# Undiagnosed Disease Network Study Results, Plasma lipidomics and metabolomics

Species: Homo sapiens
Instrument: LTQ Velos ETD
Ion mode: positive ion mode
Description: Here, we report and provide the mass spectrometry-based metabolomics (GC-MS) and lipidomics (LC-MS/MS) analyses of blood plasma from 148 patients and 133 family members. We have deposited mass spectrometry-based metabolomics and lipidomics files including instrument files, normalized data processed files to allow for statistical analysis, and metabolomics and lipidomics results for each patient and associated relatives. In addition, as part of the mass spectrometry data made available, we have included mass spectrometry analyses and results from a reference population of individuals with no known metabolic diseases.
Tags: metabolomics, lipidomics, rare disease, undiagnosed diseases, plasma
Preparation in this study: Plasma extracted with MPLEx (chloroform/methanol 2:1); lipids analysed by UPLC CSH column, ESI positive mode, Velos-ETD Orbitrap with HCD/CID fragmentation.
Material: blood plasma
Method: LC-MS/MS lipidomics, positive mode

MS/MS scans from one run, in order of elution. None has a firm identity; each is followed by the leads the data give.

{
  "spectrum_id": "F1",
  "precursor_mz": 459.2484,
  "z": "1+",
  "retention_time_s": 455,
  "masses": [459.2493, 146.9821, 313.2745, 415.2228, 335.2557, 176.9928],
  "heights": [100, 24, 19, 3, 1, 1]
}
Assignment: Tentatively C=COP(=O)(O)OCC(O)COC(=O)CCCCCCCCCCCCCCC or a related isomer (C21H41O7P, [M+Na]+). Class: Glycerophospholipids.
Fragment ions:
146.9821: C2H5NaO4P+
313.2745: C19H37O3+ (loss of C2H4NaO4P)
415.2228: C19H37NaO6P+ (loss of C2H4O)
459.2493: C21H41NaO7P+ (precursor)
Structure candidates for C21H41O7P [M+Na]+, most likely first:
C=COP(=O)(O)OCC(O)COC(=O)CCCCCCCCCCCCCCC 0.25
CCCCCCCCCCCCCCCC(=O)OCC(O)COP1(=O)OCCO1 (in silico) 0.10
none of these 0.65

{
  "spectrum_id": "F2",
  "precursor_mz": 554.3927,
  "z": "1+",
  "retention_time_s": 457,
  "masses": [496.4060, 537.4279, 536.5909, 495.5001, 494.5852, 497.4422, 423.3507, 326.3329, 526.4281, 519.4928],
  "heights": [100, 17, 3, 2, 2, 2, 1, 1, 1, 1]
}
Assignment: Best ion formula, uncertain: C26H57N3O7P+. A better scan would help confirm this.

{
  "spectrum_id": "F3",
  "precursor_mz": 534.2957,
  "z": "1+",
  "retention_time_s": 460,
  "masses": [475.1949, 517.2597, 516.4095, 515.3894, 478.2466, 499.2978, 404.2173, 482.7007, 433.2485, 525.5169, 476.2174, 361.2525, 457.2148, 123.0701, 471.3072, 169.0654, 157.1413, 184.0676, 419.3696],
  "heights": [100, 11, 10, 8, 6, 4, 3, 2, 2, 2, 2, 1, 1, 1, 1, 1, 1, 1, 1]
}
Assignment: The ion is C24H50KNO7P+. A better scan would help confirm this. Much of the strong signal is not assigned to this ion.
